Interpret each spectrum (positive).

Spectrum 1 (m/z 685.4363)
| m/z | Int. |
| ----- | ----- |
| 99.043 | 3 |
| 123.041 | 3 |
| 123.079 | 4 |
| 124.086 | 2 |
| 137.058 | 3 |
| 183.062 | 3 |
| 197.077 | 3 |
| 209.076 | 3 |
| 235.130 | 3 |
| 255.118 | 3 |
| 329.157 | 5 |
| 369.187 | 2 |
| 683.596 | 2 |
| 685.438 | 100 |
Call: The ion is C42H63NaO4P+. Another ion of the same compound would help confirm this. Observed at 693 s.

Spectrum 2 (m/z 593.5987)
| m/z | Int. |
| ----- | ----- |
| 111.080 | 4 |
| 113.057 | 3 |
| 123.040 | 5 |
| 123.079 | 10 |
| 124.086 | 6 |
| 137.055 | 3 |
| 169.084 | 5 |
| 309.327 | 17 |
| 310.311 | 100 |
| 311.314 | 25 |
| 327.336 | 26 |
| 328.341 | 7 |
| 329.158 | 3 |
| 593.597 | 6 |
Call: [M+H]+ of C38H76N2O2; probably CCCCCCCCCCCCCCCCCC(=O)NCCNC(=O)CCCCCCCCCCCCCCCCC or a near isomer. Class: Fatty Acyls. Observed at 683 s.
Peaks:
- m/z 309.327 C20H41N2+
- m/z 310.311 C20H40NO+
- m/z 327.336 C20H43N2O+
- m/z 593.597 C38H77N2O2+ precursor
Candidates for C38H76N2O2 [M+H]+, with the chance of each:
- CCCCCCCCCCCCCCCCCC(=O)NCCNC(=O)CCCCCCCCCCCCCCCCC (0.71)
- not listed (0.29)

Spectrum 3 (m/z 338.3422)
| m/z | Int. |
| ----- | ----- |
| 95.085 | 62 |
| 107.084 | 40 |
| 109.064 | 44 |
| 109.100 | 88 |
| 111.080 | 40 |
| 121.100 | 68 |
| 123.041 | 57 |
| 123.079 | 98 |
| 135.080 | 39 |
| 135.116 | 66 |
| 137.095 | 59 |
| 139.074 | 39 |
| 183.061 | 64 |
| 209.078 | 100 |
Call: Best ion formula, uncertain: C22H44NO+. Observed at 612 s.

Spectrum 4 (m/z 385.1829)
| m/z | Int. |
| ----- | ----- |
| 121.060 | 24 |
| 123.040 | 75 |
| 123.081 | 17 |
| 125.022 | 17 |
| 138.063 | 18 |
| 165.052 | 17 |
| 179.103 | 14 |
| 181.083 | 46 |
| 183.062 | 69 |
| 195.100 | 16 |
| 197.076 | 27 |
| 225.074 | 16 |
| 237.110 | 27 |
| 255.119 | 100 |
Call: Best ion formula, uncertain: C17H30NaO8+. Observed at 735 s.
Peaks:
- m/z 121.060 C6H10NaO+
- m/z 179.103 C9H16NaO2+
- m/z 225.074 C9H14NaO5+ (loss of C8H16O3)

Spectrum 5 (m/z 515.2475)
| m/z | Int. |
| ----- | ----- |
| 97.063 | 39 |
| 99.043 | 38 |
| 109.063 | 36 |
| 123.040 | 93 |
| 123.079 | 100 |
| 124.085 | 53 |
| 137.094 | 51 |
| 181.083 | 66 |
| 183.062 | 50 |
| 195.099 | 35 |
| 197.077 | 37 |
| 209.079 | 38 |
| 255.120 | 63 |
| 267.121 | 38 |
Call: Best ion formula, uncertain: C21H35N6O9+. This spectrum alone may not be enough to confirm it. Observed at 640 s.
Peaks:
- m/z 97.063 C6H9O+
- m/z 99.043 C5H7O2+
- m/z 109.063 C7H9O+
- m/z 124.085 C6H10N3+
- m/z 137.094 C9H13O+

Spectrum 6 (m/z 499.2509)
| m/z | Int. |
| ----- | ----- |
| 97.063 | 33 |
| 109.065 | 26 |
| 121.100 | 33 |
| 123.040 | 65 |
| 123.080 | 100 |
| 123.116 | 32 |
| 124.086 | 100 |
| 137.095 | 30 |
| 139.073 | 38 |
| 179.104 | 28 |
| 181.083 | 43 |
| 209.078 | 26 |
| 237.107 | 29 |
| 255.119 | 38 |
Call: Best ion formula, uncertain: C23H40NaO10+. Observed at 660 s.
Peaks:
- m/z 109.065 C7H9O+
- m/z 123.116 C9H15+
- m/z 137.095 C9H13O+

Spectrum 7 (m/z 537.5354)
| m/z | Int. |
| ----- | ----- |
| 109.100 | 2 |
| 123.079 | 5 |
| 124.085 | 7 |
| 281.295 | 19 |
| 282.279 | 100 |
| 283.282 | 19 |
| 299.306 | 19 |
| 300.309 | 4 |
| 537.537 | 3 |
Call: Tentatively N-[2-(hexadecanoylamino)ethyl]hexadecanamide, CCCCCCCCCCCCCCCC(=O)NCCNC(=O)CCCCCCCCCCCCCCC or a related isomer (C34H68N2O2, [M+H]+). Class: Fatty Acyls. Observed at 704 s.
Peaks:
- m/z 281.295 C18H37N2+
- m/z 282.279 C18H36NO+
- m/z 299.306 C18H39N2O+
- m/z 537.537 C34H69N2O2+ precursor
Candidates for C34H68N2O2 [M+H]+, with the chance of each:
- N-[2-(hexadecanoylamino)ethyl]hexadecanamide, CCCCCCCCCCCCCCCC(=O)NCCNC(=O)CCCCCCCCCCCCCCC (0.67)
- not listed (0.33)

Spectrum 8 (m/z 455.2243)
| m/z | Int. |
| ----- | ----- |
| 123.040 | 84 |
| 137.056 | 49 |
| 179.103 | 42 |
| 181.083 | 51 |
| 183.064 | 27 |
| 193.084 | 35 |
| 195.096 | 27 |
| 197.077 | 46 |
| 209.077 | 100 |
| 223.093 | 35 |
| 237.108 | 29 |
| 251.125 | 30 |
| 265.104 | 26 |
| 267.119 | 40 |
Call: C21H36NaO9+; most likely C21H36O9 as [M+Na]+. No structure assigned. This scan alone may not settle the call. Observed at 763 s.
Peaks:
- m/z 183.064 C9H11O4+
- m/z 265.104 C12H18NaO5+ (loss of C9H18O4)

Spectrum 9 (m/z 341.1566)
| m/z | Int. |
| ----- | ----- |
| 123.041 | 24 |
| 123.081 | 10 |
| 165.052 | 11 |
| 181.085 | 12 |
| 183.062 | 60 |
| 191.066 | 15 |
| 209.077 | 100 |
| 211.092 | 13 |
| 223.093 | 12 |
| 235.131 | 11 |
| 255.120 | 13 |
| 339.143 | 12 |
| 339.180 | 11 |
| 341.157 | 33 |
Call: Best ion formula, uncertain: C15H26NaO7+. This spectrum alone may not be enough to confirm it. Observed at 758 s.
Peaks:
- m/z 191.066 C9H12NaO3+ (loss of C6H14O4)
- m/z 211.092 C9H16NaO4+ (loss of C6H10O3)
- m/z 341.157 C15H26NaO7+ precursor

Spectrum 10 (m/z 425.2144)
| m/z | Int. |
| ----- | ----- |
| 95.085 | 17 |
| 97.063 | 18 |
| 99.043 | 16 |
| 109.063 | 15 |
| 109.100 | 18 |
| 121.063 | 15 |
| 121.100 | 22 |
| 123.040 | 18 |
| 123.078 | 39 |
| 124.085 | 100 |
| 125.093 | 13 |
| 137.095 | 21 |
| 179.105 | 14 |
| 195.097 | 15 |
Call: Best ion formula, uncertain: C20H34NaO8+. This spectrum alone may not be enough to confirm it. Observed at 663 s.
Peaks:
- m/z 95.085 C7H11+
- m/z 99.043 C5H7O2+
- m/z 109.100 C8H13+
- m/z 121.100 C9H13+
- m/z 137.095 C9H13O+

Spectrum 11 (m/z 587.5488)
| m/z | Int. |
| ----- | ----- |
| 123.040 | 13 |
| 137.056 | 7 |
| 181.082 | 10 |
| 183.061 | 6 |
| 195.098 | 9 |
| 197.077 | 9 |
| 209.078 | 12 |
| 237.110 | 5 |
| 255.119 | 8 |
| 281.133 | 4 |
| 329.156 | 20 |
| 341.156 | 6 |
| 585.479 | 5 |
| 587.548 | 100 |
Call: The ion is C36H72N2NaO2+. Another ion of the same compound would help confirm this. Observed at 774 s.

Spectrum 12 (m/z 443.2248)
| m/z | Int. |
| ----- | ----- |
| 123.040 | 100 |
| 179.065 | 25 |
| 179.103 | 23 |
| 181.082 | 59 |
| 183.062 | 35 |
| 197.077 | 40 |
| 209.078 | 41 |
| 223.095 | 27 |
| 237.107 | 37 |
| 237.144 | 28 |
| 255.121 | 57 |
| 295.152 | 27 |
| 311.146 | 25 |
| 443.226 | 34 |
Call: Best ion formula, uncertain: C20H36NaO9+. This scan alone may not settle the call. Observed at 760 s.
Peaks:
- m/z 179.065 C8H12NaO3+
- m/z 179.103 C9H16NaO2+
- m/z 183.062 C7H12NaO4+
- m/z 237.144 C12H22NaO3+
- m/z 295.152 C14H24NaO5+ (loss of C6H12O4)
- m/z 311.146 C14H24NaO6+ (loss of C6H12O3)
- m/z 443.226 C20H36NaO9+ precursor

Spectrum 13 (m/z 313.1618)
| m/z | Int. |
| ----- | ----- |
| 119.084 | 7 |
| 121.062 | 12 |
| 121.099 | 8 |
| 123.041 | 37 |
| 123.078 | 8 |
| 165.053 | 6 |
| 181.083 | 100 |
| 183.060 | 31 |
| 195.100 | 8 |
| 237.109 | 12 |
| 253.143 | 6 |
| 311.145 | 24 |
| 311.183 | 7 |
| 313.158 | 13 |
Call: C14H26NaO6+; most likely C14H26O6 as [M+Na]+. No structure assigned. Observed at 751 s.
Peaks:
- m/z 165.053 C9H9O3+ (loss of C5H17NaO3)
- m/z 183.060 C7H12NaO4+ (loss of C7H14O2)
- m/z 253.143 C14H21O4+ (loss of H5NaO2)
- m/z 313.158 C14H26NaO6+ precursor

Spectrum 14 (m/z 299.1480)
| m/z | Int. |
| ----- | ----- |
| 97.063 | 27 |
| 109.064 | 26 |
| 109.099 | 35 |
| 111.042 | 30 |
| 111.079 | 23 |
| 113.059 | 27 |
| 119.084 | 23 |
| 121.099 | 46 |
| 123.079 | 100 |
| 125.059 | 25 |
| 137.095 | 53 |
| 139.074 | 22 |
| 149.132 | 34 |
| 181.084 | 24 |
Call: Best ion formula, uncertain: C15H23O6+. Observed at 648 s.
Peaks:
- m/z 97.063 C6H9O+
- m/z 109.064 C7H9O+ (loss of C8H14O5)
- m/z 109.099 C8H13+ (loss of C7H10O6)
- m/z 111.042 C6H7O2+ (loss of C9H16O4)
- m/z 111.079 C7H11O+ (loss of C8H12O5)
- m/z 113.059 C6H9O2+ (loss of C9H14O4)
- m/z 119.084 C9H11+ (loss of C6H12O6)
- m/z 121.099 C9H13+ (loss of C6H10O6)
- m/z 125.059 C7H9O2+ (loss of C8H14O4)
- m/z 137.095 C9H13O+ (loss of C6H10O5)
- m/z 139.074 C8H11O2+ (loss of C7H12O4)
- m/z 149.132 C11H17+ (loss of C4H6O6)

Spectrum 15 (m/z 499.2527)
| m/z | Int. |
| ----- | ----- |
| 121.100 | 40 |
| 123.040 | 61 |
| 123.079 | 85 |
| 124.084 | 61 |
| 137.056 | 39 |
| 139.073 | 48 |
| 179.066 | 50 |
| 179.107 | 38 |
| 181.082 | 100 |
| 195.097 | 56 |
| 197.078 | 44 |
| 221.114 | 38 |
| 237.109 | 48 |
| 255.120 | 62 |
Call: Best ion formula, uncertain: C23H40NaO10+. Observed at 628 s.
Peaks:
- m/z 121.100 C9H13+
- m/z 179.066 C8H12NaO3+
- m/z 179.107 C11H15O2+

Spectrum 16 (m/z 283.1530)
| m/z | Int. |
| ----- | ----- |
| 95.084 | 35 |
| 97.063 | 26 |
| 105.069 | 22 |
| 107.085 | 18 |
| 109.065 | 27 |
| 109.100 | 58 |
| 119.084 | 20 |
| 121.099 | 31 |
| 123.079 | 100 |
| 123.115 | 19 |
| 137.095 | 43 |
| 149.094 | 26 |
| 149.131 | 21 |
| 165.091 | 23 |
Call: Best ion formula, uncertain: C15H23O5+. This scan alone may not settle the call. Observed at 648 s.
Peaks:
- m/z 95.084 C7H11+ (loss of C8H12O5)
- m/z 97.063 C6H9O+ (loss of C9H14O4)
- m/z 105.069 C8H9+ (loss of C7H14O5)
- m/z 107.085 C8H11+ (loss of C7H12O5)
- m/z 109.065 C7H9O+ (loss of C8H14O4)
- m/z 109.100 C8H13+ (loss of C7H10O5)
- m/z 119.084 C9H11+ (loss of C6H12O5)
- m/z 121.099 C9H13+ (loss of C6H10O5)
- m/z 123.115 C9H15+ (loss of C6H8O5)
- m/z 137.095 C9H13O+ (loss of C6H10O4)
- m/z 149.094 C10H13O+ (loss of C5H10O4)
- m/z 149.131 C11H17+ (loss of C4H6O5)
- m/z 165.091 C10H13O2+ (loss of C5H10O3)
Candidates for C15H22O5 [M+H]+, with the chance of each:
- artemisinin, CC1CCC2C(C)C(=O)OC3OC4(C)CCC1C32OO4 (0.33)
- not listed (0.67)

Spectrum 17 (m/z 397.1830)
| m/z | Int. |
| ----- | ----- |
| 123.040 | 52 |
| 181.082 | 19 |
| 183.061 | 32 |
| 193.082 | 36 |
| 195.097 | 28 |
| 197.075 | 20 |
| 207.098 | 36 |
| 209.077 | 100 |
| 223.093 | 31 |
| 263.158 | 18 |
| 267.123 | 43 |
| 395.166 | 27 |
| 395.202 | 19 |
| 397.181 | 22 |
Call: Best ion formula, uncertain: C18H30NaO8+. This scan alone may not settle the call. Observed at 768 s.
Peaks:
- m/z 183.061 C7H12NaO4+
- m/z 263.158 C14H24NaO3+ (loss of C4H6O5)
- m/z 267.123 C14H19O5+ (loss of C4H11NaO3)
- m/z 397.181 C18H30NaO8+ precursor

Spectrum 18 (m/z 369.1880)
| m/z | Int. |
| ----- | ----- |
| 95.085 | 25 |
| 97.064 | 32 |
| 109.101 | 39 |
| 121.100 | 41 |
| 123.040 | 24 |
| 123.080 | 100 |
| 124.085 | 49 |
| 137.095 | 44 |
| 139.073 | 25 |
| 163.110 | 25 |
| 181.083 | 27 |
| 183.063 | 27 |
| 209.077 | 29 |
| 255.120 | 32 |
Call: Best ion formula, uncertain: C17H30NaO7+. Another ion of the same compound would help confirm this. Observed at 652 s.
Peaks:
- m/z 95.085 C7H11+
- m/z 97.064 C6H9O+
- m/z 109.101 C8H13+
- m/z 121.100 C9H13+
- m/z 137.095 C9H13O+

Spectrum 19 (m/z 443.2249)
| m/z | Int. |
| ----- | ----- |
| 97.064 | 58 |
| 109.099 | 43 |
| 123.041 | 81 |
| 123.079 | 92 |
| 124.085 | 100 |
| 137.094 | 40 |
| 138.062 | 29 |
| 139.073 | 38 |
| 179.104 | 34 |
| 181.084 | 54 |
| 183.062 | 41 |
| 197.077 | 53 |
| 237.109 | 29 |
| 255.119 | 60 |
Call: Best ion formula, uncertain: C20H36NaO9+. This scan alone may not settle the call. Observed at 630 s.
Peaks:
- m/z 97.064 C6H9O+

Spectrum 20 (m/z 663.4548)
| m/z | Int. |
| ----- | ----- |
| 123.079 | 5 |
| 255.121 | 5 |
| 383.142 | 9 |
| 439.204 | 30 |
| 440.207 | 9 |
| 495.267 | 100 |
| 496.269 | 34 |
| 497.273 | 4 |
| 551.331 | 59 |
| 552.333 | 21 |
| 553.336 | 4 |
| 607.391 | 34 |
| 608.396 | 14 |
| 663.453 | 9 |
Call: Likely Tris(2,4-di-tert-butylphenyl)phosphate, CC(C)(C)c1ccc(OP(=O)(Oc2ccc(C(C)(C)C)cc2C(C)(C)C)Oc2ccc(C(C)(C)C)cc2C(C)(C)C)c(C(C)(C)C)c1 (C42H63O4P, [M+H]+). Class: Organic phosphoric acids and derivatives. Observed at 691 s.
Peaks:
- m/z 383.142 C22H24O4P+
- m/z 439.204 C26H32O4P+
- m/z 495.267 C30H40O4P+ (loss of C12H24)
- m/z 551.331 C34H48O4P+ (loss of C8H16)
- m/z 607.391 C38H56O4P+ (loss of C4H8)
- m/z 663.453 C42H64O4P+ precursor
Candidates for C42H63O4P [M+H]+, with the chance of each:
- Tris(2,4-di-tert-butylphenyl)phosphate, CC(C)(C)c1ccc(OP(=O)(Oc2ccc(C(C)(C)C)cc2C(C)(C)C)Oc2ccc(C(C)(C)C)cc2C(C)(C)C)c(C(C)(C)C)c1 (0.83)
- not listed (0.17)

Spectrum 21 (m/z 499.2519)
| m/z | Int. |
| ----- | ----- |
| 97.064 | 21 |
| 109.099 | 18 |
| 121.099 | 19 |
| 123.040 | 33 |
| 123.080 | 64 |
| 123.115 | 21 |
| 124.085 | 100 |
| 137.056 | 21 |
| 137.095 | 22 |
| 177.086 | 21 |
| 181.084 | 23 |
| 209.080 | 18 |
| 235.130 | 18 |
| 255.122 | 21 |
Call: Best ion formula, uncertain: C23H40NaO10+. Observed at 699 s.
Peaks:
- m/z 97.064 C6H9O+
- m/z 137.095 C9H13O+
- m/z 177.086 C9H14NaO2+

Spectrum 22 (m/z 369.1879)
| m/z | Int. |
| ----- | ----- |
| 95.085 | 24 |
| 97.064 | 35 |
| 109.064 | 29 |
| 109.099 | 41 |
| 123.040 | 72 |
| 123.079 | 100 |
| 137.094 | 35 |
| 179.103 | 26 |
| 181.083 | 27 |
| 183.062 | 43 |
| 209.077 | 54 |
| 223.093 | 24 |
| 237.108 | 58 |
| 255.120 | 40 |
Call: Best ion formula, uncertain: C17H30NaO7+. Another ion of the same compound would help confirm this. Observed at 619 s.
Peaks:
- m/z 95.085 C7H11+
- m/z 97.064 C6H9O+
- m/z 109.064 C7H9O+
- m/z 179.103 C9H16NaO2+ (loss of C8H14O5)
- m/z 183.062 C7H12NaO4+ (loss of C10H18O3)
- m/z 223.093 C10H16NaO4+ (loss of C7H14O3)

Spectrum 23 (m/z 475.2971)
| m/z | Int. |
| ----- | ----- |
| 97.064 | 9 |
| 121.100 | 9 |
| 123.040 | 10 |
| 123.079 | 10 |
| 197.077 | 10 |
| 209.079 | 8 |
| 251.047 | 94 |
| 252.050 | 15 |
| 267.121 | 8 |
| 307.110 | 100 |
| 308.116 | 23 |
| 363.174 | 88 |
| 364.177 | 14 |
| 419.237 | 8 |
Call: [M+H]+ of C28H43O4P; best candidate, uncertain: bis(2,4-ditert-butylphenyl) hydrogen phosphate, CC(C)(C)c1ccc(OP(=O)(O)Oc2ccc(C(C)(C)C)cc2C(C)(C)C)c(C(C)(C)C)c1. Observed at 500 s.

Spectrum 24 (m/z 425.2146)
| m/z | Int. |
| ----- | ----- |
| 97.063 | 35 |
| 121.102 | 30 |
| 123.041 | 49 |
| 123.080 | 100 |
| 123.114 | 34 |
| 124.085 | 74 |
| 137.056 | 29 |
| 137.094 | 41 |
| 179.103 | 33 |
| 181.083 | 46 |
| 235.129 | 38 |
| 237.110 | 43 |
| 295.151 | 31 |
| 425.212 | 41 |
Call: Best ion formula, uncertain: C20H34NaO8+. This spectrum alone may not be enough to confirm it. Observed at 632 s.
Peaks:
- m/z 121.102 C9H13+
- m/z 425.212 C20H34NaO8+ precursor

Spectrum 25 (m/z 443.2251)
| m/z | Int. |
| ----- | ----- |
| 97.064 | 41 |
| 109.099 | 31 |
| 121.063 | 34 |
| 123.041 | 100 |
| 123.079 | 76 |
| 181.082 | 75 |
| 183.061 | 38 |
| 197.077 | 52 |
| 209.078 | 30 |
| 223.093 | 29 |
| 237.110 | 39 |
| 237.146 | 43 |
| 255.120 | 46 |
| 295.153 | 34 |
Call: Best ion formula, uncertain: C20H36NaO9+. This scan alone may not settle the call. Observed at 555 s.
Peaks:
- m/z 97.064 C6H9O+
- m/z 183.061 C7H12NaO4+
- m/z 295.153 C14H24NaO5+ (loss of C6H12O4)

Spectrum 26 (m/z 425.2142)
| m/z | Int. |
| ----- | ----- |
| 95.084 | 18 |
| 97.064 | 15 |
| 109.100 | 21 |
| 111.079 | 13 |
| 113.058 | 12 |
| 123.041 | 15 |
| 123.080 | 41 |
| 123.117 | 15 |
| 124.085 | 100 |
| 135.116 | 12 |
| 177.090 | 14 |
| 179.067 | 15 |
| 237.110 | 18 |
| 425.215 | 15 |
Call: Best ion formula, uncertain: C20H34NaO8+. This spectrum alone may not be enough to confirm it. Observed at 695 s.
Peaks:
- m/z 97.064 C6H9O+
- m/z 109.100 C8H13+
- m/z 123.117 C9H15+
- m/z 135.116 C10H15+
- m/z 177.090 C11H13O2+
- m/z 425.215 C20H34NaO8+ precursor

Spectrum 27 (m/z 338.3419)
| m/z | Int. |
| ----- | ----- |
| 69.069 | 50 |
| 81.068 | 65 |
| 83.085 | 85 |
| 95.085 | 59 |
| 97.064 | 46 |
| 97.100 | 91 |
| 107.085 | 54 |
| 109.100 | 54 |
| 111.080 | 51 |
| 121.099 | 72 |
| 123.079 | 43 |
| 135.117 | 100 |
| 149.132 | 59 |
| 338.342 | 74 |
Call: C22H44NO+; most likely C22H43NO as [M+H]+. No structure assigned. Observed at 579 s.
Peaks:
- m/z 69.069 C5H9+
- m/z 81.068 C6H9+
- m/z 83.085 C6H11+
- m/z 95.085 C7H11+
- m/z 97.064 C6H9O+
- m/z 97.100 C7H13+
- m/z 107.085 C8H11+
- m/z 109.100 C8H13+
- m/z 111.080 C7H11O+
- m/z 121.099 C9H13+
- m/z 135.117 C10H15+
- m/z 149.132 C11H17+ (loss of C11H27NO)
- m/z 338.342 C22H44NO+ precursor

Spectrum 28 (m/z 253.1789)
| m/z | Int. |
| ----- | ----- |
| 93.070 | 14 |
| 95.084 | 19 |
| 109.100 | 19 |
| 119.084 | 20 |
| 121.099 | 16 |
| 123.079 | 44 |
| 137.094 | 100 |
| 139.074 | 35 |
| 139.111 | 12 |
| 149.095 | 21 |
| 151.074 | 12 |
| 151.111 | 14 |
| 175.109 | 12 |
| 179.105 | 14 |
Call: C15H25O3+; most likely C15H24O3 as [M+H]+. No structure assigned. Observed at 670 s.
Peaks:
- m/z 93.070 C7H9+ (loss of C8H16O3)
- m/z 95.084 C7H11+ (loss of C8H14O3)
- m/z 109.100 C8H13+ (loss of C7H12O3)
- m/z 119.084 C9H11+ (loss of C6H14O3)
- m/z 121.099 C9H13+ (loss of C6H12O3)
- m/z 137.094 C9H13O+ (loss of C6H12O2)
- m/z 139.074 C8H11O2+ (loss of C7H14O)
- m/z 139.111 C9H15O+ (loss of C6H10O2)
- m/z 149.095 C10H13O+ (loss of C5H12O2)
- m/z 151.074 C9H11O2+ (loss of C6H14O)
- m/z 151.111 C10H15O+ (loss of C5H10O2)
- m/z 175.109 C12H15O+ (loss of C3H10O2)
- m/z 179.105 C11H15O2+ (loss of C4H10O)

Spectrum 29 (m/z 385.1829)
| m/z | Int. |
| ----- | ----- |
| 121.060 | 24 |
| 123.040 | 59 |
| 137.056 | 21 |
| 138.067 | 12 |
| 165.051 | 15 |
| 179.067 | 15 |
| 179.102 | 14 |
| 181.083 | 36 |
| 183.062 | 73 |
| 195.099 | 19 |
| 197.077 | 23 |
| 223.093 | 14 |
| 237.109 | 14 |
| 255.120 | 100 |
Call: Best ion formula, uncertain: C17H30NaO8+. Observed at 770 s.
Peaks:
- m/z 121.060 C6H10NaO+
- m/z 165.051 C7H10NaO3+
- m/z 179.102 C9H16NaO2+
- m/z 223.093 C10H16NaO4+ (loss of C7H14O4)

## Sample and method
Species named by the depositors: Homo sapiens
MS platform: maXis
Method: C18 RP-UHPLC, positive polarity, Bruker maXis Impact
Extract: ethanol
Dataset: CIAO C18-LC-MS/MS Positive Polarity
MassIVE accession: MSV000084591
